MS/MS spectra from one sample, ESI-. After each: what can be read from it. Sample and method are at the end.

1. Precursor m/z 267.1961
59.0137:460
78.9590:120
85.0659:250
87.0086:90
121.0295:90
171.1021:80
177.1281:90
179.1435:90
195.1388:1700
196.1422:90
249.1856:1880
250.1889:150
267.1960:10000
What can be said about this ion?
Composition C16H27O3-; not identified further. Estimated probability 1.00. Collision energy 27.5.
Peak formulas, by exact mass: 59.0137 C2H3O2-; 85.0659 C5H9O- (C11H18O2 lost); 87.0086 C3H3O3- (C13H24 lost); 121.0295 C7H5O2- (C9H22O lost); 177.1281 C12H17O- (C4H10O2 lost); 195.1388 C12H19O2- (C4H8O lost); 267.1960 precursor

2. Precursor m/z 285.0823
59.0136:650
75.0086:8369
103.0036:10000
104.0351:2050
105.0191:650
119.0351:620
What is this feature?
Ion C9H17O10-, likely [M-H]- of C9H18O10; structure open. Estimated probability 0.71. Collision energy 27.5.
Peak formulas, by exact mass: 59.0136 C2H3O2-; 75.0086 C2H3O3-; 103.0036 C3H3O4- (C6H14O6 lost); 105.0191 C3H5O4- (C6H12O6 lost); 119.0351 C4H7O4- (C5H10O6 lost)

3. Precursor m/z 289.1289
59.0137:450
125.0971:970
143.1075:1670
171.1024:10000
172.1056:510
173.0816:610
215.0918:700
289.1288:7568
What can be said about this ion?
Best ion formula, uncertain: C13H21O7-. Estimated probability 0.61. Collision energy 27.5.
Peak formulas, by exact mass: 59.0137 C2H3O2-; 125.0971 C8H13O- (C5H8O6 lost); 143.1075 C8H15O2- (C5H6O5 lost); 171.1024 C9H15O3- (C4H6O4 lost); 173.0816 C8H13O4- (C5H8O3 lost); 289.1288 precursor

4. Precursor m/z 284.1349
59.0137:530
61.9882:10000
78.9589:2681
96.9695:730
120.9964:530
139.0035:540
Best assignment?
Ranked ion formulas (unconfirmed): C10H22NO8- (65% of fragment height). Fragments with one fitting formula: 59.0137 C2H3O2-. Collision energy 27.5.

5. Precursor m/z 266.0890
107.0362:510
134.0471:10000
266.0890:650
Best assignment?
[M-H]- of C10H13N5O4, probably Adenosine, Nc1ncnc2c1ncn2C1OC(CO)C(O)C1O. Estimated probability 0.78. Collision energy 27.5.
Peak formulas, by exact mass: 134.0471 C5H4N5- deprotonated adenine; 266.0890 precursor
Ranked candidates for C10H13N5O4 [M-H]-: Adenosine, Nc1ncnc2c1ncn2C1OC(CO)C(O)C1O: 78%; other: 22%

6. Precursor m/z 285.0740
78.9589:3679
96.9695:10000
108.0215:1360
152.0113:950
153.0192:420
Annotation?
Ion C9H18O8P-, likely [M-H]- of C9H19O8P; structure open. Estimated probability 0.82. Collision energy 27.5.
Peak formulas, by exact mass: 78.9589 O3P-; 96.9695 H2O4P- (C9H16O4 lost); 108.0215 C6H4O2-•; 153.0192 C7H5O4- (C2H13O4P lost)
Ranked candidates for C9H19O8P [M-H]-: CCCC1OC(COP(=O)(O)O)C(O)C(O)C1O: 8%; CCCCC(=O)C(O)C(O)C(O)COP(=O)(O)O (in silico): 6%; CC(C)CC(=O)C(O)C(O)C(O)COP(=O)(O)O (in silico): 3%; other: 83%

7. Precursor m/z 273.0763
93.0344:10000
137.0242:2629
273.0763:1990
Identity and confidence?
Ion C15H13O5-, likely [M-H]- of C15H14O5; structure open. Estimated probability 0.78. Collision energy 27.5.
Peak formulas, by exact mass: 93.0344 C6H5O- (C9H8O4 lost); 137.0242 C7H5O3- (C8H8O2 lost); 273.0763 precursor

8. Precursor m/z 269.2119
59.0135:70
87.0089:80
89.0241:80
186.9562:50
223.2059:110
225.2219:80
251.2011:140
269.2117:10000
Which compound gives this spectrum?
Composition C16H29O3-; not identified further. Collision energy 27.5.

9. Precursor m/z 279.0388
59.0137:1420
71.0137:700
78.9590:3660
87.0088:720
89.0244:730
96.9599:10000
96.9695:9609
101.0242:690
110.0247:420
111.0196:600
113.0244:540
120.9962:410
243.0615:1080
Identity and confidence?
Best ion formula, uncertain: C8H12N2O7P-. Estimated probability 0.51. Collision energy 27.5.
Peak formulas, by exact mass: 59.0137 C2H3O2-; 71.0137 C3H3O2-; 78.9590 O3P-; 87.0088 C3H3O3- (C5H9N2O4P lost); 89.0244 C3H5O3- (C5H7N2O4P lost); 96.9695 H2O4P- (C8H10N2O3 lost); 101.0242 C4H5O3- (C4H7N2O4P lost); 110.0247 C5H4NO2- (C3H8NO5P lost); 111.0196 C4H3N2O2- (C4H9O5P lost); 113.0244 C5H5O3- (C3H7N2O4P lost)

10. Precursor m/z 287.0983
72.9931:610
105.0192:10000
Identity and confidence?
Ranked ion formulas (unconfirmed): C9H19O10- (64% of fragment height). If C9H19O10-: fragment formulas: 105.0192 C3H5O4-, 72.9931 C2HO3-. Collision energy 27.5.

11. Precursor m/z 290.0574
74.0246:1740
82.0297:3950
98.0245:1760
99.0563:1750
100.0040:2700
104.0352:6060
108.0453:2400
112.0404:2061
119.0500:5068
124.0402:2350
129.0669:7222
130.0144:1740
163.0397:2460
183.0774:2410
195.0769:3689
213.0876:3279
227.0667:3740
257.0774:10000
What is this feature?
Fragments with one fitting formula: 129.0669 C5H9N2O2-, 112.0404 C5H6NO2-, 108.0453 C6H6NO-, 100.0040 C3H2NO3-, 99.0563 C4H7N2O-, 98.0245 C4H4NO2-, 82.0297 C4H4NO-, 74.0246 C2H4NO2-. Collision energy 27.5.

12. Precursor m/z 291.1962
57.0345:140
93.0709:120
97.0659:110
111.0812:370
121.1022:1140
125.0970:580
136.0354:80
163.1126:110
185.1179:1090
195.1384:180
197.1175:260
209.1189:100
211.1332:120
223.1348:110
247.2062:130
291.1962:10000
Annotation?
Probably FA 18:4;O, C18H28O3, as [M-H]-. Estimated probability 0.80. Collision energy 27.5.
Peak formulas, by exact mass: 57.0345 C3H5O-; 93.0709 C7H9- (C11H18O3 lost); 97.0659 C6H9O- (C12H18O2 lost); 111.0812 C7H11O- (C11H16O2 lost); 121.1022 C9H13- (C9H14O3 lost); 125.0970 C8H13O- (C10H14O2 lost); 163.1126 C11H15O- (C7H12O2 lost); 185.1179 C10H17O3- (C8H10 lost); 209.1189 C12H17O3- (C6H10 lost); 223.1348 C13H19O3- (C5H8 lost); 291.1962 precursor

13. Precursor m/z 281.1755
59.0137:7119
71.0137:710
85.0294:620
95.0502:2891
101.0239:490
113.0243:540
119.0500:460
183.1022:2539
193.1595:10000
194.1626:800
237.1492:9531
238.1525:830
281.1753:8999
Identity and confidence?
Best ion formula, uncertain: C16H25O4-. Estimated probability 0.89. Collision energy 27.5.
Peak formulas, by exact mass: 59.0137 C2H3O2-; 71.0137 C3H3O2-; 85.0294 C4H5O2- (C12H20O2 lost); 95.0502 C6H7O- (C10H18O3 lost); 101.0239 C4H5O3- (C12H20O lost); 113.0243 C5H5O3- (C11H20O lost); 119.0500 C8H7O- (C8H18O3 lost); 183.1022 C10H15O3- (C6H10O lost); 193.1595 C13H21O- (C3H4O3 lost); 281.1753 precursor

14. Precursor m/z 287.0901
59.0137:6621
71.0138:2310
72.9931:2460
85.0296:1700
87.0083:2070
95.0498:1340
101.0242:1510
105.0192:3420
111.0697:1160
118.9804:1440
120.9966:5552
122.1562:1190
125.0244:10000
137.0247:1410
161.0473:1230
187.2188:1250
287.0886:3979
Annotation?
Fragments with one fitting formula: 125.0244 C6H5O3-, 105.0192 C3H5O4-, 101.0242 C4H5O3-, 85.0296 C4H5O2-, 72.9931 C2HO3-, 71.0138 C3H3O2-, 59.0137 C2H3O2-. Collision energy 27.5.

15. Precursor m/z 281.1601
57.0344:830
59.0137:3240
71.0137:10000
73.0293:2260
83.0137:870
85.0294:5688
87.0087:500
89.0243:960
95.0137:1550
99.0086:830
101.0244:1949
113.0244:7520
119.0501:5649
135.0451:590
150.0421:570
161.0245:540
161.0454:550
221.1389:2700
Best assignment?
Best ion formula, uncertain: C12H25O7-. Estimated probability 0.68. Collision energy 27.5.
Peak formulas, by exact mass: 57.0344 C3H5O-; 59.0137 C2H3O2-; 71.0137 C3H3O2-; 73.0293 C3H5O2-; 83.0137 C4H3O2- (C8H22O5 lost); 85.0294 C4H5O2- (C8H20O5 lost); 87.0087 C3H3O3- (C9H22O4 lost); 89.0243 C3H5O3- (C9H20O4 lost); 95.0137 C5H3O2- (C7H22O5 lost); 99.0086 C4H3O3- (C8H22O4 lost); 101.0244 C4H5O3- (C8H20O4 lost); 113.0244 C5H5O3- (C7H20O4 lost); 119.0501 C8H7O- (C4H18O6 lost); 135.0451 C8H7O2- (C4H18O5 lost)

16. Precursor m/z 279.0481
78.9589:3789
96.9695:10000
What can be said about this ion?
Best ion formula, uncertain: C6H16O10P-. Estimated probability 0.75. Collision energy 27.5.
Peak formulas, by exact mass: 78.9589 O3P-; 96.9695 H2O4P- (C6H14O6 lost)

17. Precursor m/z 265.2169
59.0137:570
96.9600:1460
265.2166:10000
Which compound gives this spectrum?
Composition C17H29O2-; not identified further. Collision energy 27.5.

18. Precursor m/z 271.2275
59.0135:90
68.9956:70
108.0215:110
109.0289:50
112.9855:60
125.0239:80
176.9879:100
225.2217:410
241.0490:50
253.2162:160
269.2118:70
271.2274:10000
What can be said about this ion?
Losses from the precursor: H2O to 253.2162, CH2O2 to 225.2217. Fragments with one fitting formula: 59.0135 C2H3O2-. Collision energy 27.5.

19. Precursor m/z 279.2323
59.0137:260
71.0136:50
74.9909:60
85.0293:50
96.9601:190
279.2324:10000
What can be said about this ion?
Probably FA 18:2, C18H32O2, as [M-H]-. Estimated probability 0.79. Collision energy 27.5.
Peak formulas, by exact mass: 59.0137 C2H3O2-; 71.0136 C3H3O2-; 85.0293 C4H5O2- (C14H26 lost); 279.2324 precursor

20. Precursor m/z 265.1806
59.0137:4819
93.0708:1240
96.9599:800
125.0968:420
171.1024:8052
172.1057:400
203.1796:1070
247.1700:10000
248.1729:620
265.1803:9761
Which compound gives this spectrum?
Composition C16H25O3-; not identified further. Class: Fatty Acyls. Estimated probability 1.00. Collision energy 27.5.
Peak formulas, by exact mass: 59.0137 C2H3O2-; 93.0708 C7H9- (C9H16O3 lost); 125.0968 C8H13O- (C8H12O2 lost); 171.1024 C9H15O3- (C7H10 lost); 265.1803 precursor

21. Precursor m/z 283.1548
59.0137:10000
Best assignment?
Ion C15H23O5-, likely [M-H]- of C15H24O5; structure open. Estimated probability 0.84. Collision energy 27.5.
Peak formulas, by exact mass: 59.0137 C2H3O2-

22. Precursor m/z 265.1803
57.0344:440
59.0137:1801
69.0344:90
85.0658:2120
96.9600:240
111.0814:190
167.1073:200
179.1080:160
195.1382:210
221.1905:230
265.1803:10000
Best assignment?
Tentatively the lipid FA 16:3;O (C16H26O3, [M-H]-). Estimated probability 0.53. Collision energy 27.5.
Peak formulas, by exact mass: 57.0344 C3H5O-; 59.0137 C2H3O2-; 69.0344 C4H5O- (C12H20O2 lost); 85.0658 C5H9O- (C11H16O2 lost); 111.0814 C7H11O- (C9H14O2 lost); 167.1073 C10H15O2- (C6H10O lost); 179.1080 C11H15O2- (C5H10O lost); 265.1803 precursor

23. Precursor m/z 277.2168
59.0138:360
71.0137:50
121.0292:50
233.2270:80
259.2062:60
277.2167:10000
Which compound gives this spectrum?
Ion C18H29O2-, likely [M-H]- of C18H30O2; structure open. Estimated probability 0.98. Collision energy 27.5.
Peak formulas, by exact mass: 59.0138 C2H3O2-; 71.0137 C3H3O2-; 121.0292 C7H5O2- (C11H24 lost); 277.2167 precursor

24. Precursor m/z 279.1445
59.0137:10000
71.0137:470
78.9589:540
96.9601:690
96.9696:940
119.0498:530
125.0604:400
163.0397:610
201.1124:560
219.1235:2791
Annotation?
Best ion formula, uncertain: C12H23O7-. Estimated probability 0.80. Collision energy 27.5.
Peak formulas, by exact mass: 59.0137 C2H3O2-; 71.0137 C3H3O2-; 119.0498 C8H7O- (C4H16O6 lost); 125.0604 C7H9O2- (C5H14O5 lost); 163.0397 C9H7O3- (C3H16O4 lost); 219.1235 C10H19O5- (C2H4O2 lost)

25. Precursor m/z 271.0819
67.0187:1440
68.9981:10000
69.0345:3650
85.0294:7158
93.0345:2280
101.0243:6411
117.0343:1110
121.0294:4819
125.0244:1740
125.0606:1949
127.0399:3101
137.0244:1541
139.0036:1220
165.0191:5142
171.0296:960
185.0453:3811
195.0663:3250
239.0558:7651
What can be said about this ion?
Best ion formula, uncertain: C12H15O7-. Class: Prenol lipids. Estimated probability 0.86. Collision energy 27.5.
Peak formulas, by exact mass: 67.0187 C4H3O-; 68.9981 C3HO2-; 69.0345 C4H5O-; 85.0294 C4H5O2- (C8H10O5 lost); 93.0345 C6H5O- (C6H10O6 lost); 101.0243 C4H5O3- (C8H10O4 lost); 117.0343 C8H5O- (C4H10O6 lost); 121.0294 C7H5O2- (C5H10O5 lost); 125.0244 C6H5O3- (C6H10O4 lost); 125.0606 C7H9O2- (C5H6O5 lost); 127.0399 C6H7O3- (C6H8O4 lost); 137.0244 C7H5O3- (C5H10O4 lost); 165.0191 C8H5O4- (C4H10O3 lost); 171.0296 C7H7O5- (C5H8O2 lost); 185.0453 C8H9O5- (C4H6O2 lost); 195.0663 C10H11O4- (C2H4O3 lost); 239.0558 C11H11O6- (CH4O lost)
Ranked candidates for C11H14O5 [M+HCOO]-: Genipin, COC(=O)C1=COC(O)C2C(CO)=CCC12: 30%; other: 70%

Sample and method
Source given for the study: Osmanthus fragrans
Acquired on: Q Exactive
Project: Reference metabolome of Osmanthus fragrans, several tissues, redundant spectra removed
